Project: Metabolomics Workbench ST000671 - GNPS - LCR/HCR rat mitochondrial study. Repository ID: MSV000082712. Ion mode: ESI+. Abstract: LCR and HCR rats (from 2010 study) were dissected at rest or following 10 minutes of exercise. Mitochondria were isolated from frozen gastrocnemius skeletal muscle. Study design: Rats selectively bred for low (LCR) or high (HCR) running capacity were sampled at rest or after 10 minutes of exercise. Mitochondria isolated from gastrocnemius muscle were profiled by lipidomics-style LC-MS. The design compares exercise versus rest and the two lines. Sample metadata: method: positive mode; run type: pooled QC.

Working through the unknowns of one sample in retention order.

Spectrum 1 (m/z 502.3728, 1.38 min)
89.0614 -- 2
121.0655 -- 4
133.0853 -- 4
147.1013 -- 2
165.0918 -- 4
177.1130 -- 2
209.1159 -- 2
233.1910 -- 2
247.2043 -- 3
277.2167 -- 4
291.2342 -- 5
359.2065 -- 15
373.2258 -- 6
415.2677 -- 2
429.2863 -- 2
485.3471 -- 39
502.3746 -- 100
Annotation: Ion C27H52NO7+, likely [M+NH4]+ of C27H48O7; structure open. Likely class: Benzene and substituted derivatives. Estimated probability 0.88.
Candidates for C27H48O7 [M+NH4]+, with the chance of each: CCCCCCC(C)(C)c1ccc(OCCOCCOCCOCCOCCOCCO)cc1 13% | CCCCCCCCCc1ccc(OCCOCCOCCOCCOCCOCCO)cc1 12% | something else 75%
Annotated peaks: 502.3746 precursor | 485.3471 C27H49O7+ (loss of NH3) | 429.2863 C23H41O7+ (loss of C4H11N) | 415.2677 C22H39O7+ (loss of C5H13N) | 359.2065 C18H31O7+ (loss of C9H21N) | 247.2043 C17H27O+ | 233.1910 C16H25O+ | 165.0918 C10H13O2+ | 147.1013 C7H15O3+ | 121.0655 C8H9O+

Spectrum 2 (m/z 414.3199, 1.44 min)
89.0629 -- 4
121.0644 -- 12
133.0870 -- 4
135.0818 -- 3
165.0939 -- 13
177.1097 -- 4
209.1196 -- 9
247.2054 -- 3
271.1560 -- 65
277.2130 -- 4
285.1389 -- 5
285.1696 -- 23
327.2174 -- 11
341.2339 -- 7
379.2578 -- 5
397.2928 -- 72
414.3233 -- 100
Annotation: Ion C23H44NO5+, likely [M+NH4]+ of C23H40O5; structure open. This scan alone may not settle the call. Estimated probability 0.72.
Candidates for C23H40O5 [M+NH4]+, with the chance of each: CCCCCCC(C)(C)c1ccc(OCCOCCOCCOCCO)cc1 28% | something else 72%
Annotated peaks: 414.3233 precursor | 397.2928 C23H41O5+ (loss of NH3) | 341.2339 C19H33O5+ (loss of C4H11N) | 327.2174 C18H31O5+ (loss of C5H13N) | 285.1696 C15H25O5+ (loss of C8H19N) | 121.0644 C8H9O+

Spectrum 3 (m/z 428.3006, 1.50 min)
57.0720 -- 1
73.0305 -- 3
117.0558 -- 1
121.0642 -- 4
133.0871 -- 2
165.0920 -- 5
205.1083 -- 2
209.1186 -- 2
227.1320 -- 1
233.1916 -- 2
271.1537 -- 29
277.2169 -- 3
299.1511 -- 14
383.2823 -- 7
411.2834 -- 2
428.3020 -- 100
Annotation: Ion C23H42NO6+, likely [M+NH4]+ of C23H38O6; structure open. Likely class: Benzene and substituted derivatives. Estimated probability 0.89.
Candidates for C23H38O6 [M+NH4]+, with the chance of each: CC(C)(C)CC(C)(C)c1ccc(OCCOCCOCCOCCOC=O)cc1 (in silico) 19% | something else 81%
Annotated peaks: 428.3020 precursor | 277.2169 C18H29O2+ (loss of C5H13NO4) | 271.1537 C14H23O5+ (loss of C9H19NO) | 233.1916 C16H25O+ (loss of C7H17NO5) | 209.1186 C12H17O3+ | 205.1083 C9H17O5+ | 165.0920 C10H13O2+ | 121.0642 C8H9O+

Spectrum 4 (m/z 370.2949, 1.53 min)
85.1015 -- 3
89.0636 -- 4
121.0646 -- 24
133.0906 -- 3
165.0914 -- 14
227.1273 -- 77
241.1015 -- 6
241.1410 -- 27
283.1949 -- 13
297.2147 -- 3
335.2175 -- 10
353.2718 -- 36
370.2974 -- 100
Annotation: Ion C21H40NO4+, likely [M+NH4]+ of C21H36O4; structure open. This scan alone may not settle the call. Estimated probability 0.92.
Candidates for C21H36O4 [M+NH4]+, with the chance of each: CCCCCCC(C)(C)c1ccc(OCCOCCOCCO)cc1 34% | something else 66%
Annotated peaks: 370.2974 precursor | 227.1273 C12H19O4+ (loss of C9H21N) | 165.0914 C10H13O2+ | 121.0646 C8H9O+ | 85.1015 C6H13+

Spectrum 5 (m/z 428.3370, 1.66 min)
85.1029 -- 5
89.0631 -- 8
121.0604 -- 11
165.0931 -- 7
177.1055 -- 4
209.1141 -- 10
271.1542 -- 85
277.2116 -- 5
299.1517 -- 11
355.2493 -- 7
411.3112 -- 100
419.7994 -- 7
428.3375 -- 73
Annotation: Best ion formula, uncertain: C24H46NO5+. This spectrum alone may not be enough to confirm it. Estimated probability 0.55.
Candidates for C24H42O5 [M+NH4]+, with the chance of each: CCOCCOCCOCCOCCOc1ccc(C(C)(C)CC(C)(C)C)cc1 20% | something else 80%
Annotated peaks: 428.3375 precursor | 411.3112 C24H43O5+ (loss of NH3) | 355.2493 C20H35O5+ (loss of C4H11N) | 271.1542 C14H23O5+ (loss of C10H23N)

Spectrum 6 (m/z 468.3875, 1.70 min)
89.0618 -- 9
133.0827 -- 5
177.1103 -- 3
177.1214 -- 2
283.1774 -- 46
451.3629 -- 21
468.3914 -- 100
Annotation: Composition C24H54NO7+; not identified further. This scan alone may not settle the call.

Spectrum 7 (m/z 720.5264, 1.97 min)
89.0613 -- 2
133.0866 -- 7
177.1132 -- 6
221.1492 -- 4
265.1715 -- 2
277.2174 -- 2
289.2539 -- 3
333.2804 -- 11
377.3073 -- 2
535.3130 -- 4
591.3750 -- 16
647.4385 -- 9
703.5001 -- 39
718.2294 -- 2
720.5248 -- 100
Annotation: Neutral losses: NH3 to 703.5001. By mass alone: 133.0866 C6H13O3+.

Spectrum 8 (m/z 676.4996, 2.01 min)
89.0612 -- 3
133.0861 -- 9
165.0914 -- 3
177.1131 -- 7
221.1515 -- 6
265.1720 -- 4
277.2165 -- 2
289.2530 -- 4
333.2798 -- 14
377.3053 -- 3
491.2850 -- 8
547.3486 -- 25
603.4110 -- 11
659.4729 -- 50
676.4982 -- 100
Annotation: Ion C36H70NO10+, likely [M+NH4]+ of C36H66O10; structure open. Likely class: Benzene and substituted derivatives. Estimated probability 0.89.
Annotated peaks: 676.4982 precursor | 659.4729 C36H67O10+ (loss of NH3) | 603.4110 C32H59O10+ (loss of C4H11N) | 547.3486 C28H51O10+ (loss of C8H19N) | 491.2850 C24H43O10+ (loss of C12H27N) | 333.2798 C22H37O2+ | 289.2530 C20H33O+ | 277.2165 C18H29O2+ | 165.0914 C10H13O2+

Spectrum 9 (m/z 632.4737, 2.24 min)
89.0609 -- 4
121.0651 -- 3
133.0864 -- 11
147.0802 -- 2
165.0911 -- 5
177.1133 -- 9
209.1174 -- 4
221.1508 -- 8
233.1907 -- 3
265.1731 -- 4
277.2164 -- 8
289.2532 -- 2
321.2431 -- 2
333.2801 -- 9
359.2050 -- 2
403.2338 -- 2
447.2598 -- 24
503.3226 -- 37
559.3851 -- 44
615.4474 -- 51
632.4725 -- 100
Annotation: Best ion formula, uncertain: C34H66NO9+. Likely class: Benzene and substituted derivatives. Estimated probability 0.69.
Candidates for C34H62O9 [M+NH4]+, with the chance of each: CC(C)(C)CC(C)(C)c1ccc(OCCOCCOCCOCCOCCOCCOCCOCCO)c(C(C)(C)C)c1 (in silico) 10% | CC(C)(C)c1ccc(OCCOCCOCCOCCOCCOCCOCCOCCO)c(C(C)(C)C)c1C(C)(C)C 7% | CC(C)(C)c1cc(C(C)(C)C)c(OCCOCCOCCOCCOCCOCCOCCOCCO)c(C(C)(C)C)c1 (in silico) 3% | something else 80%
Annotated peaks: 632.4725 precursor | 615.4474 C34H63O9+ (loss of NH3) | 559.3851 C30H55O9+ (loss of C4H11N) | 503.3226 C26H47O9+ (loss of C8H19N) | 447.2598 C22H39O9+ (loss of C12H27N) | 403.2338 C20H35O8+ | 359.2050 C18H31O7+ | 333.2801 C22H37O2+ | 321.2431 C20H33O3+ | 289.2532 C20H33O+ | 277.2164 C18H29O2+ | 233.1907 C16H25O+ | 209.1174 C12H17O3+ | 165.0911 C10H13O2+ | 147.0802 C10H11O+ | 121.0651 C8H9O+

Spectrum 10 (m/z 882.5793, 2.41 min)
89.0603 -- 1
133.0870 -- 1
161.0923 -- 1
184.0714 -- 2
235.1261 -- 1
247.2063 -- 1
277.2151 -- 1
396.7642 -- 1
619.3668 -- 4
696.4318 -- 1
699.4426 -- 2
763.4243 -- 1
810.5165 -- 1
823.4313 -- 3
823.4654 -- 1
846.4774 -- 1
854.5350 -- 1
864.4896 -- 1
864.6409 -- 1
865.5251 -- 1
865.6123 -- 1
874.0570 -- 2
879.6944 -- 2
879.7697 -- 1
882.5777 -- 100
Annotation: By mass alone: 133.0870 C6H13O3+, 89.0603 C4H9O2+.

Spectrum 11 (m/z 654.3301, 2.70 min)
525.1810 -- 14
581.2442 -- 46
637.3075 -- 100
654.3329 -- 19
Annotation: Tentatively CC(C)(C)c1ccc(OP2(=O)OCC3(CO2)COP(=O)(Oc2ccc(C(C)(C)C)cc2C(C)(C)C)OC3)c(C(C)(C)C)c1 (C33H50O8P2, [M+NH4]+). Estimated probability 0.63.
Candidates for C33H50O8P2 [M+NH4]+, with the chance of each: CC(C)(C)c1ccc(OP2(=O)OCC3(CO2)COP(=O)(Oc2ccc(C(C)(C)C)cc2C(C)(C)C)OC3)c(C(C)(C)C)c1 63% | something else 37%
Annotated peaks: 654.3329 precursor | 637.3075 C33H51O8P2+ (loss of NH3) | 581.2442 C29H43O8P2+ (loss of C4H11N) | 525.1810 C25H35O8P2+ (loss of C8H19N)

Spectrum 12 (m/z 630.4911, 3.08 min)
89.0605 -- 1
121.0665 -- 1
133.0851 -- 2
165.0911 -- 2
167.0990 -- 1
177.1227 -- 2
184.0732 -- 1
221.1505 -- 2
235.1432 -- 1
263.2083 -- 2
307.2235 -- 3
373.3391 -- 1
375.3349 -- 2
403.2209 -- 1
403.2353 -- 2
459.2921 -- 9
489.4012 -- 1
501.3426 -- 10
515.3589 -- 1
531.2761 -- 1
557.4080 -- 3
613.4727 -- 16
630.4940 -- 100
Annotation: Ion C35H68NO8+, likely [M+NH4]+ of C35H64O8; structure open.

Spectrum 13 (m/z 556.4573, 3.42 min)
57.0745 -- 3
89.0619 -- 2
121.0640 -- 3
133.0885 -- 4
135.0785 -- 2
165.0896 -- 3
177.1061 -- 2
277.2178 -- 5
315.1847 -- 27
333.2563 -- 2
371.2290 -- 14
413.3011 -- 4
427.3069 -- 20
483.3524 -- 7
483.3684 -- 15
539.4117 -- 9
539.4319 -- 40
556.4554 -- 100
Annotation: Ion C32H62NO6+, likely [M+NH4]+ of C32H58O6; structure open. Likely class: Benzene and substituted derivatives. This scan alone may not settle the call. Estimated probability 0.92.
Candidates for C32H58O6 [M+NH4]+, with the chance of each: CCCCCCCCOCCOCCOCCOCCOCCOc1ccc(C(C)(C)CC(C)(C)C)cc1 (in silico) 12% | CCCCC(CC)COCCOCCOCCOCCOCCOc1ccc(C(C)(C)CC(C)(C)C)cc1 (in silico) 6% | something else 82%
Annotated peaks: 556.4554 precursor | 539.4319 C32H59O6+ (loss of NH3) | 483.3684 C28H51O6+ (loss of C4H11N) | 427.3069 C24H43O6+ (loss of C8H19N) | 277.2178 C18H29O2+ | 121.0640 C8H9O+

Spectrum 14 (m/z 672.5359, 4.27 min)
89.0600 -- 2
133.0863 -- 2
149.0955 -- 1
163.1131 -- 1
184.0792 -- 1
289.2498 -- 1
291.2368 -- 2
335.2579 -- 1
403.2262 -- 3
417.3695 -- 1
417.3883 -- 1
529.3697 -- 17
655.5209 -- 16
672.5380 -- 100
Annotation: Best ion formula, uncertain: C38H74NO8+. This scan alone may not settle the call.

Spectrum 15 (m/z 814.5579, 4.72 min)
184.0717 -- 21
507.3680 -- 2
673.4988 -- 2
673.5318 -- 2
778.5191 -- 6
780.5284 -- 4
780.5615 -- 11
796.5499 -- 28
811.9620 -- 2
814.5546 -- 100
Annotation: Best ion formula, uncertain: C44H81NO10P+. Likely class: Glycerophospholipids. Estimated probability 0.83.
Annotated peaks: 814.5546 precursor | 796.5499 C44H79NO9P+ (loss of H2O) | 780.5284 C44H77O9P+• | 778.5191 C44H75O9P+• | 673.5318 C42H74O4P+ (loss of C2H7NO6) | 507.3680 C30H51O6+
